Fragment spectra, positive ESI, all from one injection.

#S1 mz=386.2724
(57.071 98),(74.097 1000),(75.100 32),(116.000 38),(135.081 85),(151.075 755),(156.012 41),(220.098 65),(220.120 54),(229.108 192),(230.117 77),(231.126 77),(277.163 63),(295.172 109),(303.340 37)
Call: Tentative formulas, best first: C21H40NO3S+ 0.68. Top candidate: [M+H]+ of C21H39NO3S. Assuming C21H40NO3S+: assigned ions: 156.012 C6H6NO2S+, 151.075 C9H11O2+, 135.081 C9H11O+, 74.097 C4H12N+, 57.071 C4H9+. RT 8.7 min.

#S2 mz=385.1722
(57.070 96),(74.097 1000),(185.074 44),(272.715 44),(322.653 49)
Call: Not annotated. RT 8.5 min.

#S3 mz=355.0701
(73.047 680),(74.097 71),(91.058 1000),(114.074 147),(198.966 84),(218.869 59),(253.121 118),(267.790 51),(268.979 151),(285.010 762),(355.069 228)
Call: Reads as siloxane background ion. RT 8.5 min.

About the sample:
Mass spectrometer: Q Exactive HF
Preparation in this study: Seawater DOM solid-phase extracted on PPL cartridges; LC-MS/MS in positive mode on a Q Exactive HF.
Method: LC-MS/MS positive mode, Q Exactive HF
Run type: pooled QC
Dataset: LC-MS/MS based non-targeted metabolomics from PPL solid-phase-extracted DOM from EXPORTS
Tags: DOM, LC-MS/MS
Repository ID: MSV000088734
